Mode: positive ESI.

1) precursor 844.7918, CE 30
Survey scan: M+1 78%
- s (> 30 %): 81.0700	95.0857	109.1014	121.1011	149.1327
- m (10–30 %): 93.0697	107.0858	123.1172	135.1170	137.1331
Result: Low-mass fragments fit 149.1327 C11H17+, 137.1331 C10H17+, 135.1170 C10H15+, 123.1172 C9H15+, 109.1014 C8H13+, 107.0858 C8H11+, 95.0857 C7H11+, 93.0697 C7H9+, 81.0700 C6H9+. No formula scored well. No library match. Retention time: 11.0 min.

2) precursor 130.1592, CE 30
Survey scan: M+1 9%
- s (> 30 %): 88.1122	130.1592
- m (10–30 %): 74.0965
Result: Ion formula C8H20N+; adduct and structure open. Retention time: 11.1 min.
Fragment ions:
- 74.0965 C4H12N+ (loss of C4H8)
- 88.1122 C5H14N+ (loss of C3H6)
- 130.1592 C8H20N+ (precursor)

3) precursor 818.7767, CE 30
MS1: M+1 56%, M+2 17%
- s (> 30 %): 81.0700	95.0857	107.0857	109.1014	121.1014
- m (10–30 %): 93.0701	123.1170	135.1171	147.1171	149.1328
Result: Low-mass fragments fit 149.1328 C11H17+, 147.1171 C11H15+, 135.1171 C10H15+, 123.1170 C9H15+, 109.1014 C8H13+, 107.0857 C8H11+, 95.0857 C7H11+, 93.0701 C7H9+, 81.0700 C6H9+. No formula scored well. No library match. Retention time: 11.1 min.

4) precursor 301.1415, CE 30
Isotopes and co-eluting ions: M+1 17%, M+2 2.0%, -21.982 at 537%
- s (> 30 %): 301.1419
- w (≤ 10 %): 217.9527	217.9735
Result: Ion formula C16H22NaO4+; adduct and structure open. This ion alone may not settle the call. Retention time: 11.1 min.

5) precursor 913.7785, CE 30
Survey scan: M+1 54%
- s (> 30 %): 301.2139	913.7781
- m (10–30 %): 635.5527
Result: Tentative composition C63H102NaO2+. This ion alone may not settle the call. Retention time: 11.1 min.
Fragment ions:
- 301.2139 C18H30NaO2+
- 913.7781 C63H102NaO2+ (precursor)

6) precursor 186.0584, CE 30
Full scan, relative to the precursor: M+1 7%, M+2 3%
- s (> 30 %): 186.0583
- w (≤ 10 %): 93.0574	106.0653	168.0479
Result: Tentative composition C8H12NO2S+. This spectrum alone may not be enough to confirm it. Retention time: 11.1 min.
Fragment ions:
- 93.0574 C6H7N+•
- 106.0653 C7H8N+ (loss of CH4O2S)
- 168.0479 C8H10NOS+ (loss of H2O)
- 186.0583 C8H12NO2S+ (precursor)

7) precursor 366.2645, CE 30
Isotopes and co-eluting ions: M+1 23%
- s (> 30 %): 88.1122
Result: Tentative composition C21H36NO4+. Retention time: 11.1 min.
Fragment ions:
- 88.1122 C5H14N+

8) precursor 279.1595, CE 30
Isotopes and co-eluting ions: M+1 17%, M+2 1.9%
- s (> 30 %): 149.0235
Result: Tentatively Dibutyl phthalate, CCCCOC(=O)c1ccccc1C(=O)OCCCC or a related isomer (C16H22O4, [M+H]+). Retention time: 11.1 min.
Fragment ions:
- 149.0235 C8H5O3+
Chance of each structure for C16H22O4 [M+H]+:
- Dibutyl phthalate, CCCCOC(=O)c1ccccc1C(=O)OCCCC, p=44%
- Diisobutyl phthalate, CC(C)COC(=O)c1ccccc1C(=O)OCC(C)C, p=6%
- Octyl hydrogen phthalate, CCCCCCCCOC(=O)c1ccccc1C(=O)O, p=5%
- other, p=45%

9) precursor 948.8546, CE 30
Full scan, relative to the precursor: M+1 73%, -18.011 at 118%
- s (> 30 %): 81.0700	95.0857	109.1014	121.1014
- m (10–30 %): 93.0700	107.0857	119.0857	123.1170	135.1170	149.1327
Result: Low-mass fragments fit 149.1327 C11H17+, 135.1170 C10H15+, 123.1170 C9H15+, 119.0857 C9H11+, 109.1014 C8H13+, 107.0857 C8H11+, 95.0857 C7H11+, 93.0700 C7H9+, 81.0700 C6H9+. No formula scored well. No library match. Retention time: 11.2 min.

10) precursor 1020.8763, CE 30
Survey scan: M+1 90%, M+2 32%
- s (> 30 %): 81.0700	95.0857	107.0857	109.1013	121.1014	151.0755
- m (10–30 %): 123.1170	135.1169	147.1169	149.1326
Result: Low-mass fragments fit 151.0755 C9H11O2+, 149.1326 C11H17+, 147.1169 C11H15+, 135.1169 C10H15+, 123.1170 C9H15+, 109.1013 C8H13+, 107.0857 C8H11+, 95.0857 C7H11+, 81.0700 C6H9+. No formula scored well. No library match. Retention time: 11.2 min.

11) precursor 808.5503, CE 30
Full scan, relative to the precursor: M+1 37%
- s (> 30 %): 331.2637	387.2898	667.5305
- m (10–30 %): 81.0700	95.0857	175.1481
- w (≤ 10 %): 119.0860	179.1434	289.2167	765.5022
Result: Tentative composition C45H79NO9P+. Retention time: 11.2 min.
Fragment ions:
- 81.0700 C6H9+
- 95.0857 C7H11+
- 119.0860 C9H11+
- 175.1481 C13H19+
- 179.1434 C12H19O+
- 289.2167 C19H29O2+
- 331.2637 C22H35O2+
- 387.2898 C25H39O3+
- 667.5305 C43H71O5+

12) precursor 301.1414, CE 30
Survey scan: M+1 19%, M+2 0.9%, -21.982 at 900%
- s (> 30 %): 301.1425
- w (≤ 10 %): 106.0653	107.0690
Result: Tentative composition C16H22NaO4+. A better scan would help confirm this. Retention time: 11.2 min.

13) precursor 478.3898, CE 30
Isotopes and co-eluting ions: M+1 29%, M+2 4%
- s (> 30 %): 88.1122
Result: Ion formula C29H52NO4+; adduct and structure open. Retention time: 11.2 min.
Fragment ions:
- 88.1122 C5H14N+

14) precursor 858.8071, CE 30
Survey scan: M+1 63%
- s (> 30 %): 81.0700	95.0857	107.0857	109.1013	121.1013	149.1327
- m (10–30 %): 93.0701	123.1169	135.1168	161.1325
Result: Low-mass fragments fit 161.1325 C12H17+, 149.1327 C11H17+, 135.1168 C10H15+, 123.1169 C9H15+, 109.1013 C8H13+, 107.0857 C8H11+, 95.0857 C7H11+, 93.0701 C7H9+, 81.0700 C6H9+. No formula scored well. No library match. Retention time: 11.2 min.

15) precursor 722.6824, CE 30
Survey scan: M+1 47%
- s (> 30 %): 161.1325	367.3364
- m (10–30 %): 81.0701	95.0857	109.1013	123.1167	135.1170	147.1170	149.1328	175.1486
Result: A weak lead: CE 22:2, C49H84O2, [M+NH4]+. Retention time: 11.3 min.
Fragment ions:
- 81.0701 C6H9+
- 95.0857 C7H11+
- 109.1013 C8H13+
- 123.1167 C9H15+
- 135.1170 C10H15+
- 147.1170 C11H15+
- 149.1328 C11H17+
- 161.1325 C12H17+
- 175.1486 C13H19+
- 367.3364 C27H43+

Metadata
Source: Arabidopsis thaliana
Acquired on: Thermo Q Exactive HF hybrid Orbitrap
This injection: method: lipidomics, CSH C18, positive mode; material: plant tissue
Title: Arabidopsis Nit1 knockout metabolomics
